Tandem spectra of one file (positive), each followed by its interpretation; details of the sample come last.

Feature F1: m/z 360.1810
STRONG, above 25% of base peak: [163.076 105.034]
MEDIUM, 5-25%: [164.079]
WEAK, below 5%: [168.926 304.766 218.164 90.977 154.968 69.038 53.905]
Tentatively Di(propylene glycol) dibenzoate, CC(COCC(C)OC(=O)c1ccccc1)OC(=O)c1ccccc1 (C20H22O5, [M+NH4]+). (p = 0.55). tR 1.0 min.
Annotated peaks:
m/z 105.034 C7H5O+
m/z 163.076 C10H11O2+
Ranked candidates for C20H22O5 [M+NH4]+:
Di(propylene glycol) dibenzoate, CC(COCC(C)OC(=O)c1ccccc1)OC(=O)c1ccccc1: 0.55
2-(2-benzoyloxypropoxy)propyl benzoate, CC(COC(=O)c1ccccc1)OCC(C)OC(=O)c1ccccc1: 0.14
2-(1-benzoyloxypropan-2-yloxy)propyl benzoate, CC(COC(=O)c1ccccc1)OC(C)COC(=O)c1ccccc1: 0.06
3-(3-benzoyloxypropoxy)propyl benzoate, O=C(OCCCOCCCOC(=O)c1ccccc1)c1ccccc1: 0.04
not listed: 0.21

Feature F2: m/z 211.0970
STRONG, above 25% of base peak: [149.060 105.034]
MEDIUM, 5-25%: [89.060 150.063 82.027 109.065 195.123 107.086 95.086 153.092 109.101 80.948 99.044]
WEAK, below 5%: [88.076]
Tentatively 2-(2-Hydroxyethoxy)ethyl benzoate, O=C(OCCOCCO)c1ccccc1 (C11H14O4, [M+H]+). (p = 0.70). tR 0.6 min.
Annotated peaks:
m/z 89.060 C4H9O2+
m/z 95.086 C7H11+
m/z 99.044 C5H7O2+
m/z 105.034 C7H5O+
m/z 107.086 C8H11+
m/z 109.065 C7H9O+
m/z 109.101 C8H13+
m/z 149.060 C9H9O2+ (C2H6O2 lost)
m/z 153.092 C9H13O2+ (C2H2O2 lost)
Ranked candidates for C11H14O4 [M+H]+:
2-(2-Hydroxyethoxy)ethyl benzoate, O=C(OCCOCCO)c1ccccc1: 0.70
not listed: 0.30

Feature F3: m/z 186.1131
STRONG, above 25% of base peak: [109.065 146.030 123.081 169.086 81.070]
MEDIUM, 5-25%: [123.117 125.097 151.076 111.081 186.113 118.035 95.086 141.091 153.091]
C9H16NO3+; most likely C9H12O3 as [M+NH4]+. No structure assigned. (p = 0.86). tR 0.7 min.
Annotated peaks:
m/z 81.070 C6H9+
m/z 95.086 C7H11+ (C2H5NO3 lost)
m/z 109.065 C7H9O+ (C2H7NO2 lost)
m/z 111.081 C7H11O+ (C2H5NO2 lost)
m/z 125.097 C8H13O+ (CH3NO2 lost)
m/z 141.091 C8H13O2+ (CH3NO lost)
m/z 151.076 C9H11O2+ (H2O + NH3 lost)
m/z 169.086 C9H13O3+ (NH3 lost)
m/z 186.113 precursor

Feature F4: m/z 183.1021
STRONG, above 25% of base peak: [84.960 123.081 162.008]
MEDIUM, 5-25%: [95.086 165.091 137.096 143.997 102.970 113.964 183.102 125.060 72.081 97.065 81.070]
C10H15O3+; most likely C10H14O3 as [M+H]+. No structure assigned. Some main peaks are unassigned, so the spectrum may be mixed. tR 0.9 min.

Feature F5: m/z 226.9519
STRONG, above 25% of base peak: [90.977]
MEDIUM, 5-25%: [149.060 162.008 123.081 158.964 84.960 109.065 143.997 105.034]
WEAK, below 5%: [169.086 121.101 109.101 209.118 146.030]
Likely salt cluster ion: C3H3O6Na4+. This scan alone may not settle the call. (p = 0.95). tR 0.5 min.

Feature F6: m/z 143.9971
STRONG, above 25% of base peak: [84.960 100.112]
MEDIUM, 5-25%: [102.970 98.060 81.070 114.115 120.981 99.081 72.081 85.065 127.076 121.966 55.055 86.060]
No confident match or formula. tR 0.7 min.

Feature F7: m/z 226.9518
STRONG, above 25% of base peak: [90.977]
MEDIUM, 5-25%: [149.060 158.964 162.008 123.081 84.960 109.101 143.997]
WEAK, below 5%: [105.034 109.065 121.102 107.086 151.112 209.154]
Likely salt cluster ion: C3H3O6Na4+. This scan alone may not settle the call. (p = 0.95). tR 0.7 min.

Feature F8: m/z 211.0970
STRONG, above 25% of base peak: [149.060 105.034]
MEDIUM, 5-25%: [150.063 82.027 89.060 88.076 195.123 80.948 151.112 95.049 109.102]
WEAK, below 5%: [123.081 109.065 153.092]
[M+H]+ of C11H14O4, probably 2-(2-Hydroxyethoxy)ethyl benzoate, O=C(OCCOCCO)c1ccccc1. Likely class: Benzene and substituted derivatives. (p = 0.71). tR 0.8 min.
Annotated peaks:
m/z 89.060 C4H9O2+
m/z 95.049 C6H7O+
m/z 105.034 C7H5O+ benzoyl
m/z 109.065 C7H9O+
m/z 109.102 C8H13+
m/z 149.060 C9H9O2+ (C2H6O2 lost)
m/z 153.092 C9H13O2+ (C2H2O2 lost)
Ranked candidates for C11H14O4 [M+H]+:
2-(2-Hydroxyethoxy)ethyl benzoate, O=C(OCCOCCO)c1ccccc1: 0.71
not listed: 0.29

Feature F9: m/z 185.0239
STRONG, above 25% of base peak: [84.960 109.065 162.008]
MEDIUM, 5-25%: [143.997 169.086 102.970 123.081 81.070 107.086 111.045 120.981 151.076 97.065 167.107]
Reads as inorganic or metal-containing ion. This scan alone may not settle the call. (p = 0.78). tR 0.9 min.

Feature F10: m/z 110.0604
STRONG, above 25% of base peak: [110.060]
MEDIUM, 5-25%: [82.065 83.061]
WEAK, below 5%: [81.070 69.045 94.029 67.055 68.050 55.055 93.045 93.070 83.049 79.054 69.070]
The ion is C6H8NO+. tR 0.4 min.

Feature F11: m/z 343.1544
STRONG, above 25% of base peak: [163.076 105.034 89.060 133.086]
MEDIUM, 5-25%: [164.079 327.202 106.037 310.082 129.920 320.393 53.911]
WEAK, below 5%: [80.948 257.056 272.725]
Tentative composition C20H23O5+. Another ion of the same compound would help confirm this. (p = 0.88). tR 0.7 min.
Annotated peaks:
m/z 105.034 C7H5O+
m/z 163.076 C10H11O2+

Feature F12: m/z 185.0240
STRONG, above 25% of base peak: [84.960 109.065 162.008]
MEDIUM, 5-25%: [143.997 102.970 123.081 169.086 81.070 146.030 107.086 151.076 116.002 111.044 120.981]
Reads as inorganic or metal-containing ion. This scan alone may not settle the call. (p = 0.78). tR 0.5 min.

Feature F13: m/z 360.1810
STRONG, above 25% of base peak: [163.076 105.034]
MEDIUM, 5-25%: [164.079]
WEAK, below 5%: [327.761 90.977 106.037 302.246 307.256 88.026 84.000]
Tentatively Di(propylene glycol) dibenzoate, CC(COCC(C)OC(=O)c1ccccc1)OC(=O)c1ccccc1 (C20H22O5, [M+NH4]+). (p = 0.55). tR 0.8 min.
Annotated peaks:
m/z 105.034 C7H5O+
m/z 163.076 C10H11O2+
Ranked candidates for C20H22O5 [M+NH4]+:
Di(propylene glycol) dibenzoate, CC(COCC(C)OC(=O)c1ccccc1)OC(=O)c1ccccc1: 0.55
2-(2-benzoyloxypropoxy)propyl benzoate, CC(COC(=O)c1ccccc1)OCC(C)OC(=O)c1ccccc1: 0.14
2-(1-benzoyloxypropan-2-yloxy)propyl benzoate, CC(COC(=O)c1ccccc1)OC(C)COC(=O)c1ccccc1: 0.06
3-(3-benzoyloxypropoxy)propyl benzoate, O=C(OCCCOCCCOC(=O)c1ccccc1)c1ccccc1: 0.04
not listed: 0.21

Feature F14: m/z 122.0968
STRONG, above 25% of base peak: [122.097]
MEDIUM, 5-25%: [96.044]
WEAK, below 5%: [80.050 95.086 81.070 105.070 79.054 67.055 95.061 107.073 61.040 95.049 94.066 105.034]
The ion is C8H12N+. (p = 0.95). tR 1.0 min.
Annotated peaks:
m/z 67.055 C5H7+ (C3H5N lost)
m/z 79.054 C6H7+ (C2H5N lost)
m/z 80.050 C5H6N+ (C3H6 lost)
m/z 81.070 C6H9+ (C2H3N lost)
m/z 94.066 C6H8N+ (C2H4 lost)
m/z 95.086 C7H11+ (HCN lost)
m/z 105.070 C8H9+ (NH3 lost)
m/z 107.073 C7H9N+•
m/z 122.097 precursor

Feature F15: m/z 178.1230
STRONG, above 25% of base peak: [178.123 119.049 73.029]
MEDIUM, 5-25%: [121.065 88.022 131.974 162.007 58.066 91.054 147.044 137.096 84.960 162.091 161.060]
C11H16NO+; most likely C11H15NO as [M+H]+. No structure assigned. (p = 0.87). tR 0.6 min.
Annotated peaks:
m/z 58.066 C3H8N+
m/z 91.054 C7H7+ (C4H9NO lost)
m/z 119.049 C8H7O+ (C3H9N lost)
m/z 121.065 C8H9O+ (C3H7N lost)
m/z 137.096 C9H13O+ (C2H3N lost)
m/z 162.091 C10H12NO+ (CH4 lost)
m/z 178.123 precursor

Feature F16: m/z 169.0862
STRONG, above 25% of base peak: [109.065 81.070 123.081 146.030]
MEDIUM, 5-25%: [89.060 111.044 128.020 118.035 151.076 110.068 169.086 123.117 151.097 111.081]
C9H13O3+; most likely C9H12O3 as [M+H]+. No structure assigned. (p = 0.80). tR 0.8 min.
Annotated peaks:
m/z 81.070 C6H9+ (C3H4O3 lost)
m/z 89.060 C4H9O2+ (C5H4O lost)
m/z 109.065 C7H9O+ (C2H4O2 lost)
m/z 111.044 C6H7O2+ (C3H6O lost)
m/z 111.081 C7H11O+ (C2H2O2 lost)
m/z 151.076 C9H11O2+ (H2O lost)
m/z 169.086 precursor
Ranked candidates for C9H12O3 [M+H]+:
3-methyl-2-(3-oxobutyl)-2H-furan-5-one, CC(=O)CCC1OC(=O)C=C1C: 0.08
3,5-dimethyl-5-(2-oxopropyl)furan-2-one, CC(=O)CC1(C)C=C(C)C(=O)O1: 0.05
CC(=O)CCC1=C(C)COC1=O (in silico): 0.04
not listed: 0.83

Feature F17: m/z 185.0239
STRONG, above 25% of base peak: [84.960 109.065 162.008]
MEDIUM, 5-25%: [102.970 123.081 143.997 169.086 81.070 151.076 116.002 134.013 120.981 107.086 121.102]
Reads as inorganic or metal-containing ion. This scan alone may not settle the call. (p = 0.78). tR 1.1 min.

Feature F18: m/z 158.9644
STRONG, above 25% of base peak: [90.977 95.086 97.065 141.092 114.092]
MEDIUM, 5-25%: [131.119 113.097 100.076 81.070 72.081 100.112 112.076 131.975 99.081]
Not annotated. tR 1.0 min.

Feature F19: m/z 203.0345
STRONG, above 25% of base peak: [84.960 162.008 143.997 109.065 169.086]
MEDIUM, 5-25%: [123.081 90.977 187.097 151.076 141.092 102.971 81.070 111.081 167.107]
Likely calcium adduct ion: CaC5H11N2O4+. (p = 0.59). tR 0.5 min.

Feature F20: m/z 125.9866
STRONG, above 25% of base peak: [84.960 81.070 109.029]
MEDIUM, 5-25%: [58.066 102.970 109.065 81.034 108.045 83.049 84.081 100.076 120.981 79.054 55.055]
Unknown. tR 0.5 min.

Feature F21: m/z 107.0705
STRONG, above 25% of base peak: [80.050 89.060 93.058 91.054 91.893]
C4H11O3+; most likely C4H10O3 as [M+H]+. No structure assigned. Some main peaks are unassigned, so the spectrum may be mixed. tR 1.1 min.

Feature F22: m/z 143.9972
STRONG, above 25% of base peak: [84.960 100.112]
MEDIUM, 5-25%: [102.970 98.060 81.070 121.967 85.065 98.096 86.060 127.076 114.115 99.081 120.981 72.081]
Not annotated. tR 1.0 min.

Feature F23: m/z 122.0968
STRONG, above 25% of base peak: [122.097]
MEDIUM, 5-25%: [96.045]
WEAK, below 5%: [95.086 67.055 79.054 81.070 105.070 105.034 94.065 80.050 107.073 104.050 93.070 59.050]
The ion is C8H12N+. (p = 0.95). tR 0.6 min.
Annotated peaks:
m/z 67.055 C5H7+ (C3H5N lost)
m/z 79.054 C6H7+ (C2H5N lost)
m/z 80.050 C5H6N+ (C3H6 lost)
m/z 81.070 C6H9+ (C2H3N lost)
m/z 93.070 C7H9+ (CH3N lost)
m/z 94.065 C6H8N+ (C2H4 lost)
m/z 95.086 C7H11+ (HCN lost)
m/z 105.070 C8H9+ (NH3 lost)
m/z 107.073 C7H9N+•
m/z 122.097 precursor

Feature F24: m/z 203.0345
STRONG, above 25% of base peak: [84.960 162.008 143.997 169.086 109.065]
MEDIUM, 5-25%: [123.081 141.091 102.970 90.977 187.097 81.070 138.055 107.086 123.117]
Likely calcium adduct ion: CaC5H11N2O4+. (p = 0.59). tR 0.8 min.

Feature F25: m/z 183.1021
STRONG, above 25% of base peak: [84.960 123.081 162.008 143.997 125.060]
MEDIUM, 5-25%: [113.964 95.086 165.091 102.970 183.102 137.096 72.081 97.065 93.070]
C10H15O3+; most likely C10H14O3 as [M+H]+. No structure assigned. Some main peaks are unassigned, so the spectrum may be mixed. tR 0.5 min.

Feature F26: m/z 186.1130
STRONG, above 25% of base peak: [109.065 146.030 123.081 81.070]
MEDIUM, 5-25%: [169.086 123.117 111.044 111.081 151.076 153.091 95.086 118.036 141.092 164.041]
C9H16NO3+; most likely C9H12O3 as [M+NH4]+. No structure assigned. (p = 0.86). tR 0.5 min.
Annotated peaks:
m/z 81.070 C6H9+
m/z 95.086 C7H11+ (C2H5NO3 lost)
m/z 109.065 C7H9O+ (C2H7NO2 lost)
m/z 111.044 C6H7O2+ (C3H9NO lost)
m/z 111.081 C7H11O+ (C2H5NO2 lost)
m/z 141.092 C8H13O2+ (CH3NO lost)
m/z 151.076 C9H11O2+ (H2O + NH3 lost)
m/z 169.086 C9H13O3+ (NH3 lost)

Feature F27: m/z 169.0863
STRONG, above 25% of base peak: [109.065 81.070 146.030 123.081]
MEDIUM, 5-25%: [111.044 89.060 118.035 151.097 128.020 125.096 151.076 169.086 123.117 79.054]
C9H13O3+; most likely C9H12O3 as [M+H]+. No structure assigned. (p = 0.85). tR 0.6 min.
Annotated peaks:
m/z 79.054 C6H7+ (C3H6O3 lost)
m/z 81.070 C6H9+ (C3H4O3 lost)
m/z 89.060 C4H9O2+ (C5H4O lost)
m/z 109.065 C7H9O+ (C2H4O2 lost)
m/z 111.044 C6H7O2+ (C3H6O lost)
m/z 125.096 C8H13O+ (CO2 lost)
m/z 151.076 C9H11O2+ (H2O lost)
m/z 169.086 precursor
Ranked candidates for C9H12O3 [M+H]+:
3,5-dimethyl-5-(2-oxopropyl)furan-2-one, CC(=O)CC1(C)C=C(C)C(=O)O1: 0.19
3-methyl-2-(3-oxobutyl)-2H-furan-5-one, CC(=O)CCC1OC(=O)C=C1C: 0.08
CC(=O)CCC1=C(C)COC1=O (in silico): 0.07
CC(=O)CC1OC(=O)C(C)=C1C (in silico): 0.03
not listed: 0.63

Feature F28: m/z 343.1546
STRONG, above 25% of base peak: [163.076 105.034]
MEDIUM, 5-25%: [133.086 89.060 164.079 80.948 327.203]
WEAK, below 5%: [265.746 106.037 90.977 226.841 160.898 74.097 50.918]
Tentatively Di(propylene glycol) dibenzoate, CC(COCC(C)OC(=O)c1ccccc1)OC(=O)c1ccccc1 (C20H22O5, [M+H]+). Likely class: Benzene and substituted derivatives. (p = 0.59). tR 0.9 min.
Annotated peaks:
m/z 105.034 C7H5O+
m/z 163.076 C10H11O2+
Ranked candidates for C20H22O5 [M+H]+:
Di(propylene glycol) dibenzoate, CC(COCC(C)OC(=O)c1ccccc1)OC(=O)c1ccccc1: 0.59
2-(2-benzoyloxypropoxy)propyl benzoate, CC(COC(=O)c1ccccc1)OCC(C)OC(=O)c1ccccc1: 0.11
3-(3-benzoyloxypropoxy)propyl benzoate, O=C(OCCCOCCCOC(=O)c1ccccc1)c1ccccc1: 0.10
2-(1-benzoyloxypropan-2-yloxy)propyl benzoate, CC(COC(=O)c1ccccc1)OC(C)COC(=O)c1ccccc1: 0.09
not listed: 0.11

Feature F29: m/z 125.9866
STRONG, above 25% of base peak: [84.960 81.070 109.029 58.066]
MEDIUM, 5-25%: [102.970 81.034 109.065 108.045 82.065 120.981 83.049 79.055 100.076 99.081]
No confident match or formula. tR 0.9 min.

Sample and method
Mass spectrometer: Q Exactive
Study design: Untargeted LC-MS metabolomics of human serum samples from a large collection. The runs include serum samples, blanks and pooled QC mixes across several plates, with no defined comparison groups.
Run type: blank
Study: U19 T1000 Serum Untargeted Metabolomics
